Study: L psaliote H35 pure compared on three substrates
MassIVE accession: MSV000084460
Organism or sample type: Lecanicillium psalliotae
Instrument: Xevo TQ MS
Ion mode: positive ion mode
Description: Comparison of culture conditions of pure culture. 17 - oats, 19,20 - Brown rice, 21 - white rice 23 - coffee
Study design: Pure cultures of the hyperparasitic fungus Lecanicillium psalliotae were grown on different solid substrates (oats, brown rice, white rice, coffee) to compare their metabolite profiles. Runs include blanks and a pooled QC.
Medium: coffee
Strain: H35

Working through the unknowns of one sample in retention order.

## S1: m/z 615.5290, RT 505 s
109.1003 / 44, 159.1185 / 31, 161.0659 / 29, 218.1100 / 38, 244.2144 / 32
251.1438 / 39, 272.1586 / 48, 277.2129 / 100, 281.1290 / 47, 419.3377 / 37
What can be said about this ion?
Unassigned.

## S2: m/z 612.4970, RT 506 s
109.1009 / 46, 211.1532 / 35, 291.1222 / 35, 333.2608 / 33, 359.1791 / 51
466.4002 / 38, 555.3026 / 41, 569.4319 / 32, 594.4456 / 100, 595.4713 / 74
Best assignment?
Mass differences fit NH3 to 595.4713. Small ions: 109.1009 C8H13+.

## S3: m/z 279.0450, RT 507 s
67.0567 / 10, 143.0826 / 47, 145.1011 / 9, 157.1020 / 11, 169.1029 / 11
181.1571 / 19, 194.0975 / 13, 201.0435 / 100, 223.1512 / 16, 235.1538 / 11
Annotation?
No confident match or formula.

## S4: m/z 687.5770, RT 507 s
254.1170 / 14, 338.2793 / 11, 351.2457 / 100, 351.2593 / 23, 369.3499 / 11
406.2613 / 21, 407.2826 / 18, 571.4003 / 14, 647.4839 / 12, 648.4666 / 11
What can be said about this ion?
Unassigned.

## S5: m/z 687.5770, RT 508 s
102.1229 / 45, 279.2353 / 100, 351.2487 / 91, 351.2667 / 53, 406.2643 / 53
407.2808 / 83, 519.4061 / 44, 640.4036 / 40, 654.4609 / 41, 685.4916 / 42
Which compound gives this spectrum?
Unknown.

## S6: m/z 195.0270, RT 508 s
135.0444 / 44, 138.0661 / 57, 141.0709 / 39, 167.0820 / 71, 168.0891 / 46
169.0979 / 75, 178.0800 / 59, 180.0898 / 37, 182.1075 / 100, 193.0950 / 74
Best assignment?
Unknown.

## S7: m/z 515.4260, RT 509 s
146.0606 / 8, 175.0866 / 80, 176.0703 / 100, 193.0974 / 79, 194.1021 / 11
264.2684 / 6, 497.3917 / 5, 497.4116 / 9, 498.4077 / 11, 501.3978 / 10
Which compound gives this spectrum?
Ranked ion formulas (unconfirmed): C29H59N2O3S+ 0.15.

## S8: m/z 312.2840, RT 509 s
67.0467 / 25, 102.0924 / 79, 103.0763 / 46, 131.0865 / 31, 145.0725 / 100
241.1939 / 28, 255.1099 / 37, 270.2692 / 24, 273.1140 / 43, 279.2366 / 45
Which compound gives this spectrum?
Small ions: 103.0763 C5H11O2+.

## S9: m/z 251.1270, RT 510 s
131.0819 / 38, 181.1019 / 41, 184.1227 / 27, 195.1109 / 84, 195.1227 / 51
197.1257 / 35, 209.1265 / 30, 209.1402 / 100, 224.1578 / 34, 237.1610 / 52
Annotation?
Small ions: 131.0819 C5H11N2O2+.

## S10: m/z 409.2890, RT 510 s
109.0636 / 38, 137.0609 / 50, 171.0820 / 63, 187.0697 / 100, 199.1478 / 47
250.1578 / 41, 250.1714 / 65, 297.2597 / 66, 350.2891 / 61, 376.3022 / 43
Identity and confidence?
No annotation.

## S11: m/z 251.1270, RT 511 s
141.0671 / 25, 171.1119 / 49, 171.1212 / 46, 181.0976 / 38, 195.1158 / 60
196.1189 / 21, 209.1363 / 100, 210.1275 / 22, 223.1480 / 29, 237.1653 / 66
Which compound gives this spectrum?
Not annotated.

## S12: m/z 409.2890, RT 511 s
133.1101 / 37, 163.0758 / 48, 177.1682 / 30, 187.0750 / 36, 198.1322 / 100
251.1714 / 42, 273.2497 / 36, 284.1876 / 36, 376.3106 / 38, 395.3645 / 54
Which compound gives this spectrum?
Unknown.

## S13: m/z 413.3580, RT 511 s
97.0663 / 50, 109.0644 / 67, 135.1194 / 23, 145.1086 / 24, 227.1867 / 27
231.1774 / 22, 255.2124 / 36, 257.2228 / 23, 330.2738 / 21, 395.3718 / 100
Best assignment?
Small ions: 145.1086 C5H13N4O+.

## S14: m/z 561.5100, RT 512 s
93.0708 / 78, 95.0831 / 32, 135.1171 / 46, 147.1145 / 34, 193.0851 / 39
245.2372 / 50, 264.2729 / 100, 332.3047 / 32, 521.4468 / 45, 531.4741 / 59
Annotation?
Small ions: 135.1171 C10H15+, 93.0708 C7H9+.

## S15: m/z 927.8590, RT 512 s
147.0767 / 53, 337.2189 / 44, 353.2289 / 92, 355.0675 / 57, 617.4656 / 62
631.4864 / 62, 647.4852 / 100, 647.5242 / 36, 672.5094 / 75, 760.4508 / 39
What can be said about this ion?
Small ions: 147.0767 C5H11N2O3+.

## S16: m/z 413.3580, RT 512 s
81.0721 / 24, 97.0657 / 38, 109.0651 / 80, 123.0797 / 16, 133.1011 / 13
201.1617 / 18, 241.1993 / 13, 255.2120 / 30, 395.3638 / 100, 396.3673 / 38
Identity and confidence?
Small ions: 133.1011 C10H13+, 109.0651 C7H9O+, 97.0657 C6H9O+.

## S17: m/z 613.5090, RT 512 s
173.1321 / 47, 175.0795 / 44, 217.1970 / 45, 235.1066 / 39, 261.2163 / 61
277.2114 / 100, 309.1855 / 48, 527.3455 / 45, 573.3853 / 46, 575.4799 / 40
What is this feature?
Small ions: 173.1321 C13H17+.

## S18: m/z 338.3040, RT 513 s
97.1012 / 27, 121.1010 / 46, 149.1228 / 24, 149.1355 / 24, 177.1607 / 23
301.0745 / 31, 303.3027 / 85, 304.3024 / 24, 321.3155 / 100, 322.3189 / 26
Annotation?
Small ions: 121.1010 C9H13+, 97.1012 C7H13+.

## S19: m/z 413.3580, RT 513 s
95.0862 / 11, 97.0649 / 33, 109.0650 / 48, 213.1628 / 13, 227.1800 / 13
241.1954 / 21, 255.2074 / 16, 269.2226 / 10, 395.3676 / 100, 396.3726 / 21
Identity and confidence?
Small ions: 109.0650 C7H9O+, 97.0649 C6H9O+, 95.0862 C7H11+.

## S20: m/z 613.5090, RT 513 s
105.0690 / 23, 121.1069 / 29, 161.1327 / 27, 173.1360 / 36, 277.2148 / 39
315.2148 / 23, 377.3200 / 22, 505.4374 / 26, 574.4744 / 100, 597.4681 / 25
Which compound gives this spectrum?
Small ions: 161.1327 C12H17+.

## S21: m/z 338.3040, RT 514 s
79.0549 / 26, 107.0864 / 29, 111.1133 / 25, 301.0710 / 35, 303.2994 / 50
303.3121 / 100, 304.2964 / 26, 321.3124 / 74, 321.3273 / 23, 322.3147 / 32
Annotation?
Small ions: 107.0864 C8H11+, 79.0549 C6H7+.

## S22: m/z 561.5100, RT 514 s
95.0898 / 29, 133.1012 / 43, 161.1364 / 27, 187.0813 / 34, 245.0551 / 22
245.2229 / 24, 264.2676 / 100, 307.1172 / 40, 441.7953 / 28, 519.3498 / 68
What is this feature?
Small ions: 133.1012 C10H13+.

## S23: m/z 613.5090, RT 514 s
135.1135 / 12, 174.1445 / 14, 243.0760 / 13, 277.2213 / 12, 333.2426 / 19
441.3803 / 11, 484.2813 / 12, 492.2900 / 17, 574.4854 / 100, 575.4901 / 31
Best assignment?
Small ions: 135.1135 C5H15N2O2+.

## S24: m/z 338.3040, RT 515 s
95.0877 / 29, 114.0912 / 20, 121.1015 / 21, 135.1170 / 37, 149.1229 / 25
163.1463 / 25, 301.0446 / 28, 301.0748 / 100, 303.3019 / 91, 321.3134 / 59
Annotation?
Small ions: 135.1170 C10H15+, 121.1015 C9H13+.

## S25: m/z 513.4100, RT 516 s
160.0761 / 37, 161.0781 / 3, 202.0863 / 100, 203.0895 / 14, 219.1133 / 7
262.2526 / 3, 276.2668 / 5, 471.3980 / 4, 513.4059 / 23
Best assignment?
Ranked ion formulas (unconfirmed): C29H57N2O3S+ 0.84. Top candidate: [M+H]+ of C29H56N2O3S. Assuming C29H57N2O3S+: main product ions: 471.3980 C27H55N2O2S+, 160.0761 C10H10NO+.

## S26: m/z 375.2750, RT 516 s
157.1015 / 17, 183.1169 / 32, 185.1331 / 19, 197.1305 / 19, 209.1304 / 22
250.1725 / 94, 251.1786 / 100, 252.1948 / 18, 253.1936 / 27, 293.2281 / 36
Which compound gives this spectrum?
Small ions: 157.1015 C12H13+.

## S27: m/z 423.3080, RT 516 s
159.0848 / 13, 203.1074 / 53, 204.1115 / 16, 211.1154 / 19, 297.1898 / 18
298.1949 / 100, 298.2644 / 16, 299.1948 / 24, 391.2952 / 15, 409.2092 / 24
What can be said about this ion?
No annotation.

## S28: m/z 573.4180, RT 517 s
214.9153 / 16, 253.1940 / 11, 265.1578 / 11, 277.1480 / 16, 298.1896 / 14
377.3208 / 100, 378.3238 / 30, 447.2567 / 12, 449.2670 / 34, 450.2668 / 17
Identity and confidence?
Not annotated.

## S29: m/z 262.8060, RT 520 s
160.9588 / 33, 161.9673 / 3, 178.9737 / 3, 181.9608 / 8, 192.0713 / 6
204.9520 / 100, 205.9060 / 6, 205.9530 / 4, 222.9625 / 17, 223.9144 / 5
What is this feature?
Reads as inorganic or metal-containing ion.

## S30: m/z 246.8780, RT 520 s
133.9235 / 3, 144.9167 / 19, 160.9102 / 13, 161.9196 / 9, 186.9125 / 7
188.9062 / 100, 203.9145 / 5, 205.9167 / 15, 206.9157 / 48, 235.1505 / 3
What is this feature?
Reads as inorganic or metal-containing ion.

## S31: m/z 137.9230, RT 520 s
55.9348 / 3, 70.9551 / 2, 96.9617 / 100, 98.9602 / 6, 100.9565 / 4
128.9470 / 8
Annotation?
Reads as inorganic or metal-containing ion.

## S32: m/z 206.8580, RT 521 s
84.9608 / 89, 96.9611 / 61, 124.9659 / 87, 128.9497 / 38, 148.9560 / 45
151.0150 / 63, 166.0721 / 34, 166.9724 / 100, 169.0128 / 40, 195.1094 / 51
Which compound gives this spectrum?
Reads as inorganic or metal-containing ion.

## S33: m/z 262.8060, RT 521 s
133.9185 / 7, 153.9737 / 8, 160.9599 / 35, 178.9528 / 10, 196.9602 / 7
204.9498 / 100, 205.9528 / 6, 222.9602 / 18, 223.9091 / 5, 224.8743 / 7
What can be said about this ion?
Reads as inorganic or metal-containing ion.

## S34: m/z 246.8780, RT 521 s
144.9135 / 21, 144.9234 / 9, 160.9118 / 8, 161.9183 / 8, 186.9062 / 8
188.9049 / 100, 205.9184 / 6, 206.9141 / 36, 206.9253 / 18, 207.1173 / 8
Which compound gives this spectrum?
Reads as inorganic or metal-containing ion.
